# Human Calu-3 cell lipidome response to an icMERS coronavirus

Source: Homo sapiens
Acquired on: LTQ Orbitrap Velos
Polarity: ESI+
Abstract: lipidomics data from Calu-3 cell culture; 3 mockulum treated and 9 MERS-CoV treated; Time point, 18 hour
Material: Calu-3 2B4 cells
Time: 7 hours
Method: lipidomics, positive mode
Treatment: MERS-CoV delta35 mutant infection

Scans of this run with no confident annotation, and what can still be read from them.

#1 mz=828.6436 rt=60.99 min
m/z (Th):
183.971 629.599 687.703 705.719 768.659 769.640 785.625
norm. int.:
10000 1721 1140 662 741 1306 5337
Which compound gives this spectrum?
Best ion formula, uncertain: C47H91NO8P+. A better scan would help confirm this. Some main peaks are unassigned, so the spectrum may be mixed.

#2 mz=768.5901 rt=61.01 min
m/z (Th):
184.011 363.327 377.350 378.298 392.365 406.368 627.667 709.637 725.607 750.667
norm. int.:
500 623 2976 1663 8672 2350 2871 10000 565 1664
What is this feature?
Best ion formula, uncertain: C44H83NO7P+. A better scan would help confirm this. Some main peaks are unassigned, so the spectrum may be mixed.

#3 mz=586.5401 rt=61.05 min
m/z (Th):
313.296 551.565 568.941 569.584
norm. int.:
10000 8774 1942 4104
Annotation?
Best ion formula, uncertain: C35H72NO5+. A better scan would help confirm this. Some main peaks are unassigned, so the spectrum may be mixed.

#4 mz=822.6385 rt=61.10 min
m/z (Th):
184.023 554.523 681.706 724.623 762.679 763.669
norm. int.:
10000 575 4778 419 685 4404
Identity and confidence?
Best ion formula, uncertain: C48H89NO7P+. A better scan would help confirm this.

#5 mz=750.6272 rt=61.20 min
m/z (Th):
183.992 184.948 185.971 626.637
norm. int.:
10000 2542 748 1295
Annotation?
Ranked ion formulas (unconfirmed): C42H90NO5P2+, score 0.11.

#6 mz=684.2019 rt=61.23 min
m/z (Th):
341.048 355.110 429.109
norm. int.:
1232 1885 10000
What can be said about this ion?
Likely siloxane background ion. A better scan would help confirm this.

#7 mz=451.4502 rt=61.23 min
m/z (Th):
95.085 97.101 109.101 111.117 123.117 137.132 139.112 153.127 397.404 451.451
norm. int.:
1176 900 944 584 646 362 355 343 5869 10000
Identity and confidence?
Best ion formula, uncertain: C30H59O2+. This ion alone may not settle the call.
Fragment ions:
451.451 C30H59O2+ precursor
397.404 C26H53O2+ loss of C4H6
153.127 C10H17O+
139.112 C9H15O+
137.132 C10H17+
123.117 C9H15+
111.117 C8H15+
109.101 C8H13+
97.101 C7H13+
95.085 C7H11+

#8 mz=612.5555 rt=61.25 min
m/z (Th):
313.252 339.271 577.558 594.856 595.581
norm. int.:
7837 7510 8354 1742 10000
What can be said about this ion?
Best ion formula, uncertain: C37H74NO5+. Some main peaks are unassigned, so the spectrum may be mixed.

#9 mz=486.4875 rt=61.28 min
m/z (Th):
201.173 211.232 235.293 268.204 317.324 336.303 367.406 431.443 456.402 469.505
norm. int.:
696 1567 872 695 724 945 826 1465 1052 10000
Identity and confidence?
Best ion formula, uncertain: C30H64NO3+. A better scan would help confirm this.

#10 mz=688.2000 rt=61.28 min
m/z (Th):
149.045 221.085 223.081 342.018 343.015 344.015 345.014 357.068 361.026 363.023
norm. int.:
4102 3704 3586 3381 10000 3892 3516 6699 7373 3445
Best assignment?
Low-mass fragments fit 149.045 C5H9O5+.

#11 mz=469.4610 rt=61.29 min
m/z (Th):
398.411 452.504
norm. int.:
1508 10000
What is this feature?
Best ion formula, uncertain: C30H61O3+. A better scan would help confirm this. Some main peaks are unassigned, so the spectrum may be mixed.

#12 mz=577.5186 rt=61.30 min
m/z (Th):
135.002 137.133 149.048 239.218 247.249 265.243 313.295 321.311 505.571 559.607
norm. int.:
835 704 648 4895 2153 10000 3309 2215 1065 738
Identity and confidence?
Best ion formula, uncertain: C37H69O4+. A better scan would help confirm this.

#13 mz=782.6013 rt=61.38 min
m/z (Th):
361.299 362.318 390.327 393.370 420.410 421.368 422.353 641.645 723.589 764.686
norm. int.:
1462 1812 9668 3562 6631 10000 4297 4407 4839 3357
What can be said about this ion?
Tentatively the lipid PE 40:2 (C45H86NO8P, [M+H-H2O]+). A better scan would help confirm this.
Fragment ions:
421.368 C27H49O3+

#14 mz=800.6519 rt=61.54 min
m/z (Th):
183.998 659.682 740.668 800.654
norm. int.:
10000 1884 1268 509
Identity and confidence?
Best ion formula, uncertain: C46H91NO7P+. A better scan would help confirm this.

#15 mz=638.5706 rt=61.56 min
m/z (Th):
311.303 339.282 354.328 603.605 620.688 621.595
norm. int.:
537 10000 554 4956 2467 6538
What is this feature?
Likely inorganic or metal-containing ion.

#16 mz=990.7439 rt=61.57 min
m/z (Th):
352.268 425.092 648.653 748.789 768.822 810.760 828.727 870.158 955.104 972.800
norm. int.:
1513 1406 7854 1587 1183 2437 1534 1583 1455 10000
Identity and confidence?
Best ion formula, uncertain: C54H104NO14+. This ion alone may not settle the call.

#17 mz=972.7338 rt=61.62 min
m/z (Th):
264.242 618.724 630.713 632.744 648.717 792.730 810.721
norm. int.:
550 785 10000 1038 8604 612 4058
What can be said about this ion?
The ion is C54H102NO13+. A better scan would help confirm this.
Fragment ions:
810.721 C49H96NO7+

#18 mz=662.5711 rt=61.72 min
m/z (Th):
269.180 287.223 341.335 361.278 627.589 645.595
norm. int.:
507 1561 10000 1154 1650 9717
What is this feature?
Best ion formula, uncertain: C41H76NO5+. A better scan would help confirm this. Some main peaks are unassigned, so the spectrum may be mixed.

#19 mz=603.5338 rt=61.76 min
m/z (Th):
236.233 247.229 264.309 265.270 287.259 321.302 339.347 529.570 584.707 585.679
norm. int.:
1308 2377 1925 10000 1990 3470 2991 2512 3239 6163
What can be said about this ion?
The ion is C39H71O4+. A better scan would help confirm this.

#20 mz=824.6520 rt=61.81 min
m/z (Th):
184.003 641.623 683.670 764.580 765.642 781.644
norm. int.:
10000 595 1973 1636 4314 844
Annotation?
Best ion formula, uncertain: C48H91NO7P+. A better scan would help confirm this.
Fragment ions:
781.644 C47H90O6P+ loss of HNCO
765.642 C46H88NO5P+•
683.670 C47H87O2+
641.623 C44H81O2+

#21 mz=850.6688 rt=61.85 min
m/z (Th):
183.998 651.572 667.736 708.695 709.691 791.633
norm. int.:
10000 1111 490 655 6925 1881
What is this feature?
Best ion formula, uncertain: C50H93NO7P+. A better scan would help confirm this.

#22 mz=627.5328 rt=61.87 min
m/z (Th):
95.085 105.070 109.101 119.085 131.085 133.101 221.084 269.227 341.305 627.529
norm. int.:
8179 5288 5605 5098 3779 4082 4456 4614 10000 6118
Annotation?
Low-mass fragments fit 133.101 C10H13+, 131.085 C10H11+, 119.085 C9H11+, 109.101 C8H13+, 105.070 C8H9+, 95.085 C7H11+.

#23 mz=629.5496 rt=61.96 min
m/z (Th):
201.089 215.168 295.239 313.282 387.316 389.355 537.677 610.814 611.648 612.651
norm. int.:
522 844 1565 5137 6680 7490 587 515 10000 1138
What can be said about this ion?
The ion is C41H73O4+. A better scan would help confirm this. Some main peaks are unassigned, so the spectrum may be mixed.

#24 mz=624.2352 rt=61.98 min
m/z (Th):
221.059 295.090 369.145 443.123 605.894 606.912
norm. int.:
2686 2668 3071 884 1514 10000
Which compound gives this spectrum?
Likely siloxane background ion. A better scan would help confirm this.

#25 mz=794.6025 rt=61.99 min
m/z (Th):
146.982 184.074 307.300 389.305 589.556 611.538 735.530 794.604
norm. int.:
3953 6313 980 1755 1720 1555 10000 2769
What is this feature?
Tentatively the lipid PC O-36:2 (C44H86NO7P, [M+Na]+).
Fragment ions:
794.604 C44H86NNaO7P+ precursor
735.530 C41H77NaO7P+ loss of C3H9N
589.556 C39H73O3+
389.305 C25H41O3+
307.300 C21H39O+
146.982 C2H5NaO4P+

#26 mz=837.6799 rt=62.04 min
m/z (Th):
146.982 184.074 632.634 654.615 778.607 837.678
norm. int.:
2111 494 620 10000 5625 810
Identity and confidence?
Probably SM 42:1;O2, C47H95N2O6P, as [M+Na]+.
Fragment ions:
837.678 C47H95N2NaO6P+ precursor
778.607 C44H86NNaO6P+ loss of C3H9N
654.615 C42H81NNaO2+
632.634 C42H82NO2+
146.982 C2H5NaO4P+

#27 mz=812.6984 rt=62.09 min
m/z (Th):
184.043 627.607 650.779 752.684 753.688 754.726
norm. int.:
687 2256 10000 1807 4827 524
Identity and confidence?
Best ion formula, uncertain: C48H94NO8+. A better scan would help confirm this. Some main peaks are unassigned, so the spectrum may be mixed.

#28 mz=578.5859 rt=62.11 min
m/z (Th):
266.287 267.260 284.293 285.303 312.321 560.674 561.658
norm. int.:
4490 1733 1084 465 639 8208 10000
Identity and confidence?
The ion is C38H76NO2+. A better scan would help confirm this. Some main peaks are unassigned, so the spectrum may be mixed.

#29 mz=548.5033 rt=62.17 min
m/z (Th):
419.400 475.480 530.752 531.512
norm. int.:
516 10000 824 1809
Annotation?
The ion is C35H66NO3+. A better scan would help confirm this. Some main peaks are unassigned, so the spectrum may be mixed.

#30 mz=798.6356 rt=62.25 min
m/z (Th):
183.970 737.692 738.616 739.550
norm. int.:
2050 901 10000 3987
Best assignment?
Tentatively the lipid PC O-38:3 (C46H88NO7P, [M+H]+). A better scan would help confirm this.
Fragment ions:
738.616 C44H85NO5P+ loss of C2H4O2

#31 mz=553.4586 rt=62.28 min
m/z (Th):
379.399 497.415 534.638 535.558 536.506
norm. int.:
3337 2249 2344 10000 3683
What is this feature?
Best ion formula, uncertain: C35H62NaO3+. This ion alone may not settle the call.

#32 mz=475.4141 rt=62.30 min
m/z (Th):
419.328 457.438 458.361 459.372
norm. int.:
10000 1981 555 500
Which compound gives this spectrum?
Best ion formula, uncertain: C31H55O3+. A better scan would help confirm this. Some main peaks are unassigned, so the spectrum may be mixed.

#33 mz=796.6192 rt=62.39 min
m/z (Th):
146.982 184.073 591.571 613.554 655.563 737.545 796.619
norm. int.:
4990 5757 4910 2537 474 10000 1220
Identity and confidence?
Best ion formula, uncertain: C44H88NNaO7P+.
Fragment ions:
796.619 C44H88NNaO7P+ precursor
737.545 C41H79NaO7P+ loss of C3H9N
146.982 C2H5NaO4P+

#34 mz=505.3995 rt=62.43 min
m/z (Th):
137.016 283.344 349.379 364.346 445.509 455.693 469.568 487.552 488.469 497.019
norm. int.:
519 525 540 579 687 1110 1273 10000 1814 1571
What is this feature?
Best ion formula, uncertain: C30H53N2O4+. A better scan would help confirm this.
